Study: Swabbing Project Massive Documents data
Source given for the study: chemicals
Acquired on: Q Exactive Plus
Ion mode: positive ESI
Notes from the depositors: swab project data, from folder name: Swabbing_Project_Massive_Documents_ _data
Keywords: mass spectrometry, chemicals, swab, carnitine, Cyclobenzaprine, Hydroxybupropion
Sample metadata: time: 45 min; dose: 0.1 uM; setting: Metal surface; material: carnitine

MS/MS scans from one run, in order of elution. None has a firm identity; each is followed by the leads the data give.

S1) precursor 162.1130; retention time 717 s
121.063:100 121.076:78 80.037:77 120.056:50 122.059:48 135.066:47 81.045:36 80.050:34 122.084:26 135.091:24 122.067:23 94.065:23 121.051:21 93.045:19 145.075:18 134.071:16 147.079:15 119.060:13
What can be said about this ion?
Composition C7H16NO3+; not identified further. This scan alone may not settle the call. Much of the strong signal is not assigned to this ion.

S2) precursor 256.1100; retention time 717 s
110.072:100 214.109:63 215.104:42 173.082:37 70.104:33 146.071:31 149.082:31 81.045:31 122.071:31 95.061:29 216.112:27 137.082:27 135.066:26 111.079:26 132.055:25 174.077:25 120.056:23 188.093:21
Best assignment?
Probably not a sample metabolite as such: magnesium adduct ion, MgC18H16+.

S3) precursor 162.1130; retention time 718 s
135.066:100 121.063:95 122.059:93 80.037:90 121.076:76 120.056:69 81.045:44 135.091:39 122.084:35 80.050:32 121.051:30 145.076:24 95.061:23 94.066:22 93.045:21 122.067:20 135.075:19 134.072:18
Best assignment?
Composition C7H16NO3+; not identified further. This scan alone may not settle the call. Much of the strong signal is not assigned to this ion.

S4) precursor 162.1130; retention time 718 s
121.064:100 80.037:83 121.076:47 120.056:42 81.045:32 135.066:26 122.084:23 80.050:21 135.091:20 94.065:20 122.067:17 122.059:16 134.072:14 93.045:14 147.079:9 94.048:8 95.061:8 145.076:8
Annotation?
Composition C7H16NO3+; not identified further. This scan alone may not settle the call. Much of the strong signal is not assigned to this ion.

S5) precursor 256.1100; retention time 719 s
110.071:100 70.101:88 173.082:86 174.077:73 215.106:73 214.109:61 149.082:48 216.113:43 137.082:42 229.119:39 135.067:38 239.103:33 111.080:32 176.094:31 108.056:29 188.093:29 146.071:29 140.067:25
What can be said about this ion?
Probably not a sample metabolite as such: magnesium adduct ion, MgC18H16+.

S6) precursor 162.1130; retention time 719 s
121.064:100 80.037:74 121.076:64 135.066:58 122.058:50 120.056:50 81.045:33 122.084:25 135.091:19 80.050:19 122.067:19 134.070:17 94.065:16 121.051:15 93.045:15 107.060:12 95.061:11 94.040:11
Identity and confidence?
Composition C7H16NO3+; not identified further. This scan alone may not settle the call. Much of the strong signal is not assigned to this ion.

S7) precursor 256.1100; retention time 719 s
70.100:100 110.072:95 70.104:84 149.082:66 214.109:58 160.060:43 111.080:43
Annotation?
Reads as inorganic or metal-containing ion. This scan alone may not settle the call.

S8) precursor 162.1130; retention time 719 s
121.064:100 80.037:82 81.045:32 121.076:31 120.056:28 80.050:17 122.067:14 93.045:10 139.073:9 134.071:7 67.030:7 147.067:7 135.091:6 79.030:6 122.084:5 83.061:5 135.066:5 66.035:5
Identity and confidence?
Composition C7H16NO3+; not identified further. This scan alone may not settle the call. Much of the strong signal is not assigned to this ion.

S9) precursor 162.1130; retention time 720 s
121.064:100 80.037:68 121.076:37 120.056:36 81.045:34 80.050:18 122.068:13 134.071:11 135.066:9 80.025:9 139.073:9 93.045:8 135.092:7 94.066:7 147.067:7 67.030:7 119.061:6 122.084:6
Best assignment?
Composition C7H16NO3+; not identified further. This scan alone may not settle the call. Much of the strong signal is not assigned to this ion.

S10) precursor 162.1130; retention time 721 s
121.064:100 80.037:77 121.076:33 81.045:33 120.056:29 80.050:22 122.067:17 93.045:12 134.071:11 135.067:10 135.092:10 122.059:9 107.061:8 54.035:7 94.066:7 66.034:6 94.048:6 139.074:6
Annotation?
Composition C7H16NO3+; not identified further. This scan alone may not settle the call. Much of the strong signal is not assigned to this ion.

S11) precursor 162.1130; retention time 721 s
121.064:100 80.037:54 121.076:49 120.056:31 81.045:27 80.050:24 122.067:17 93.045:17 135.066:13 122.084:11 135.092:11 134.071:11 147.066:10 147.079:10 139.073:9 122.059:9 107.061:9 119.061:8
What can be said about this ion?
Composition C7H16NO3+; not identified further. This scan alone may not settle the call. Much of the strong signal is not assigned to this ion.

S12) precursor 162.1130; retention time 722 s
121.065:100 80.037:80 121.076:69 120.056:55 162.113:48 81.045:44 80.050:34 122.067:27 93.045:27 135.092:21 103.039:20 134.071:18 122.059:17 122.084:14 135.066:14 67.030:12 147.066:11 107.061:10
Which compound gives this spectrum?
Composition C7H16NO3+; not identified further. This scan alone may not settle the call. Much of the strong signal is not assigned to this ion.

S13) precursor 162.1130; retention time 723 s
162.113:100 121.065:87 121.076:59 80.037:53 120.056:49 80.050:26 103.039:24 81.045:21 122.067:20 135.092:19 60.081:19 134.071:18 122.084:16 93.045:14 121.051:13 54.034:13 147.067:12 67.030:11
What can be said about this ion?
Composition C7H16NO3+; not identified further.

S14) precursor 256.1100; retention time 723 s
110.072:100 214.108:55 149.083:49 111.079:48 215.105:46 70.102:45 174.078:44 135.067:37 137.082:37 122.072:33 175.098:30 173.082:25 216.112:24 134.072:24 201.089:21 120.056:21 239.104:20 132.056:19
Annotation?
Probably not a sample metabolite as such: magnesium adduct ion, MgC18H16+.

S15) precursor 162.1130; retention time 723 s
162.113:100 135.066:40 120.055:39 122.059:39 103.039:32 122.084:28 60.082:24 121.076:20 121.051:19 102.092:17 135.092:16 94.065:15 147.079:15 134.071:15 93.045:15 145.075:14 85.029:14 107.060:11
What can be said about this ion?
Composition C7H16NO3+; not identified further.
